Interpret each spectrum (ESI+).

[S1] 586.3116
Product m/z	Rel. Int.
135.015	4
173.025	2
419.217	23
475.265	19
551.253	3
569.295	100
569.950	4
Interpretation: Composition C36H44NO6+; not identified further. This scan alone may not settle the call. Observed at 759 s.

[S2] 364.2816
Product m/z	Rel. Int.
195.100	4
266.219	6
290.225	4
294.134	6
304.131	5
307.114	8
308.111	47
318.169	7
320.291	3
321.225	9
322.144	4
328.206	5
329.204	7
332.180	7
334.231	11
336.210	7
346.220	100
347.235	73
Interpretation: Tentative composition C22H38NO3+. Much of the strong signal is not assigned to this ion. Observed at 760 s.

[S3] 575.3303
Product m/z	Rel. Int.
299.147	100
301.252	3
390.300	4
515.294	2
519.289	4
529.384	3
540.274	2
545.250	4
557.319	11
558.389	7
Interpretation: Tentative composition C34H48NaO6+. This scan alone may not settle the call. Observed at 765 s.
Assigned peaks: 299.147: C15H23O6+; 557.319: C34H46NaO5+ loss of H2O

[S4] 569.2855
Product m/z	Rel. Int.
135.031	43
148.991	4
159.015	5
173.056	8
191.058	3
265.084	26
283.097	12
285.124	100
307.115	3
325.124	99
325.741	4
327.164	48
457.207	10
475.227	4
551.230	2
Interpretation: Tentative composition C36H41O6+. This scan alone may not settle the call. Observed at 769 s.

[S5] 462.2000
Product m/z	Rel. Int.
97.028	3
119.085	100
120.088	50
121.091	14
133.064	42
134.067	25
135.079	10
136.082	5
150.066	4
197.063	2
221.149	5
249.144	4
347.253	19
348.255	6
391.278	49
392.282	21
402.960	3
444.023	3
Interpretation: Tentative composition C26H28N3O5+. This scan alone may not settle the call. Observed at 774 s.
Assigned peaks: 119.085: C9H11+; 133.064: C9H9O+; 135.079: C9H11O+

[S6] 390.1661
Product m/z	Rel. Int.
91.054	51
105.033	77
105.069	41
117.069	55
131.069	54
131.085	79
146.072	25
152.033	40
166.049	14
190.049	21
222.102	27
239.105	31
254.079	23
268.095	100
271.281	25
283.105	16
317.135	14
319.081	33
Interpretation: C24H24NO4+; most likely C24H23NO4 as [M+H]+. No structure assigned. Observed at 778 s.
Assigned peaks: 91.054: C7H7+; 105.033: C7H5O+; 105.069: C8H9+; 117.069: C9H9+; 131.069: C6H11O3+; 131.085: C10H11+; 146.072: C10H10O+•; 152.033: C7H6NO3+; 166.049: C8H8NO3+; 190.049: C10H8NO3+; 222.102: C16H14O+•; 239.105: C16H15O2+ loss of C8H9NO2; 254.079: C15H12NO3+ loss of C9H12O; 268.095: C16H14NO3+ loss of C8H10O; 319.081: C19H13NO4+•

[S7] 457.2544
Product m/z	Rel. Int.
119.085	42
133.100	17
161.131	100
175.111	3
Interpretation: Tentative composition C27H37O6+. This scan alone may not settle the call. Observed at 781 s.
Assigned peaks: 119.085: C9H11+; 133.100: C10H13+; 161.131: C12H17+

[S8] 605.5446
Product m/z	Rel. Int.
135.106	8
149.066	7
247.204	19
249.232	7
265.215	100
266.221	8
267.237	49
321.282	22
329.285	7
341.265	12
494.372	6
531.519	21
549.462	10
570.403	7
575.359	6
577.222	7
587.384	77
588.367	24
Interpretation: Composition C39H73O4+; not identified further. This scan alone may not settle the call. Observed at 783 s.

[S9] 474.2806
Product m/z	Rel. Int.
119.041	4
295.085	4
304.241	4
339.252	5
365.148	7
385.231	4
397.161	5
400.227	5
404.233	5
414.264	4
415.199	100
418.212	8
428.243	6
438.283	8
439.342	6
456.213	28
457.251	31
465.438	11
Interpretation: Tentative composition C27H40NO6+. This scan alone may not settle the call. Observed at 784 s.

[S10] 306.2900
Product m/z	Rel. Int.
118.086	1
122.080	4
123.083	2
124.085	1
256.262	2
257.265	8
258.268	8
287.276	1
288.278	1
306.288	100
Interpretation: Formula: undetermined. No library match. Observed at 789 s.

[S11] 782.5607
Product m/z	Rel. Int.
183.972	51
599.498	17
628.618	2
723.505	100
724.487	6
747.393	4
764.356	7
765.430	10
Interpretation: Tentative composition C42H82NNaO8P+. Much of the strong signal is not assigned to this ion. Observed at 796 s.

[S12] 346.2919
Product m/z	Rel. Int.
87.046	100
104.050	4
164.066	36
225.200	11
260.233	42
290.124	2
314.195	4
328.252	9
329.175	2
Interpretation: Composition C19H40NO4+; not identified further. This scan alone may not settle the call. Much of the strong signal is not assigned to this ion. Observed at 798 s.

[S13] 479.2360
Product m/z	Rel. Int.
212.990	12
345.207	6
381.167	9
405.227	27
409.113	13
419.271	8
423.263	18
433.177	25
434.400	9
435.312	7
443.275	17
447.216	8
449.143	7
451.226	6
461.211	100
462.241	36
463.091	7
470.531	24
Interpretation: Tentative composition C27H36NaO6+. Another ion of the same compound would help confirm this. Observed at 801 s.

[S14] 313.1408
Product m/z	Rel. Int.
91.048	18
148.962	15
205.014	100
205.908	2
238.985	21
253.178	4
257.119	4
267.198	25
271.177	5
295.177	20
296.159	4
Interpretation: Composition C19H21O4+; not identified further. This scan alone may not settle the call. Much of the strong signal is not assigned to this ion. Observed at 805 s.

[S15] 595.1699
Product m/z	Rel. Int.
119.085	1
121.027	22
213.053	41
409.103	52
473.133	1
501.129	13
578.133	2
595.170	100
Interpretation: Tentative composition C38H27O7+. Observed at 807 s.
Assigned peaks: 121.027: C7H5O2+; 213.053: C13H9O3+; 409.103: C26H17O5+ loss of C12H10O2; 501.129: C32H21O6+ loss of C6H6O; 595.170: C38H27O7+ (precursor)

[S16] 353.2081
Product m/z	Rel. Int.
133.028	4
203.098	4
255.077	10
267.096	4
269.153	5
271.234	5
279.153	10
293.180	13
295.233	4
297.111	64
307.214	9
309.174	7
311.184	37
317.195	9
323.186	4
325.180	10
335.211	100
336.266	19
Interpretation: Tentative composition C23H29O3+. This scan alone may not settle the call. Much of the strong signal is not assigned to this ion. Observed at 809 s.

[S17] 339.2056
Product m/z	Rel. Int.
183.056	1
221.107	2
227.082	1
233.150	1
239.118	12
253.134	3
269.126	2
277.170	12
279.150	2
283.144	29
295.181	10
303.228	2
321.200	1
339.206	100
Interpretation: Precursor loses C4H8 to 283.144. Tentative formulas, best first: C19H32O3P+ 0.23; C20H32ClO2+ 0.11. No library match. Observed at 809 s.

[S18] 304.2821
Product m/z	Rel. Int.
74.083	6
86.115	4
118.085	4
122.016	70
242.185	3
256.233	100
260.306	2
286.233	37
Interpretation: Tentative composition C17H38NO3+. This scan alone may not settle the call. Observed at 812 s.

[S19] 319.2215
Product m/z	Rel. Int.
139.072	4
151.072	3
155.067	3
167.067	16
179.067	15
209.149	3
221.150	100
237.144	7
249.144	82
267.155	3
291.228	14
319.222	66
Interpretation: Precursor loses CO to 291.228. Tentative formulas, best first: C18H32NaO3+ 0.12. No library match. Observed at 812 s.

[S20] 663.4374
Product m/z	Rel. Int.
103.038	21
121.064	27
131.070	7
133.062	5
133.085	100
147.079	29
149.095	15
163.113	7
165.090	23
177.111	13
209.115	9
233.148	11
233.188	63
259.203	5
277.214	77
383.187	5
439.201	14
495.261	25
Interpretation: Fragments with one fitting formula: 149.095 C10H13O+, 131.070 C6H11O3+, 121.064 C8H9O+, 103.038 C4H7O3+. Tentative formulas, best first: C33H63N2O11+ 0.13. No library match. Observed at 813 s.

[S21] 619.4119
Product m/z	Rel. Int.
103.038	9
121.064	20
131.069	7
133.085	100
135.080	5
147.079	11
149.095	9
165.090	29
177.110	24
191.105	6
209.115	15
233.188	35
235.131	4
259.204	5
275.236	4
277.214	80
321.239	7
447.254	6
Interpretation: Fragments with one fitting formula: 135.080 C9H11O+, 103.038 C4H7O3+. Tentative formulas, best first: C31H59N2O10+ 0.24. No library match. Observed at 822 s.

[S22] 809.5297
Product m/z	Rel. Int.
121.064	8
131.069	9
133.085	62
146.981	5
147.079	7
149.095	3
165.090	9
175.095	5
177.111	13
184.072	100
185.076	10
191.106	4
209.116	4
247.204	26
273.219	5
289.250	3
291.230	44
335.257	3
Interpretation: Fragments with one fitting formula: 133.085 C6H13O3+, 121.064 C8H9O+. Formula: undetermined. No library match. Observed at 825 s.

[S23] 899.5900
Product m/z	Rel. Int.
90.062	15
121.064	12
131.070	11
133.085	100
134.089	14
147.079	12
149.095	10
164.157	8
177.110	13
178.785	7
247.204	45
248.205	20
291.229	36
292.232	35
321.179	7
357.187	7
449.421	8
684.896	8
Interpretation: Fragments with one fitting formula: 149.095 C10H13O+, 131.070 C6H11O3+. Formula: undetermined. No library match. Observed at 835 s.

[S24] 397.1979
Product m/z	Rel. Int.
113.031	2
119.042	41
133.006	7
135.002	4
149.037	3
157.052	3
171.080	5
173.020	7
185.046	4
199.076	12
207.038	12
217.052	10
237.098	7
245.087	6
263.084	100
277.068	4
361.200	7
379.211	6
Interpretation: Composition C24H29O5+; not identified further. This scan alone may not settle the call. Much of the strong signal is not assigned to this ion. Observed at 837 s.

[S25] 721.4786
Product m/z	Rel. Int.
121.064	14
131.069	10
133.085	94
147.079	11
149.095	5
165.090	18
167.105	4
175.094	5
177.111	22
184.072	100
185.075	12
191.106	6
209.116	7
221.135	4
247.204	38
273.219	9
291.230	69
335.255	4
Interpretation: Fragments with one fitting formula: 149.095 C10H13O+, 121.064 C8H9O+. Tentative formulas, best first: C48H65O5+ 0.12. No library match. Observed at 842 s.

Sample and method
Species: Homo sapiens
Mass spectrometer: LTQ Orbitrap Velos
Study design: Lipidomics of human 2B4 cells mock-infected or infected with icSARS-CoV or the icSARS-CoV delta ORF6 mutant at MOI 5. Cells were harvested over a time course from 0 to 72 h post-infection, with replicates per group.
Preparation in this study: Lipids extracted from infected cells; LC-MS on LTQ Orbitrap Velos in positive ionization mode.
Sample: strain: 2B4; material: cells; treatment: mock infection; time: 0 h post-infection; method: lipidomics, positive ionization, LTQ Orbitrap Velos; dose: MOI 5
Data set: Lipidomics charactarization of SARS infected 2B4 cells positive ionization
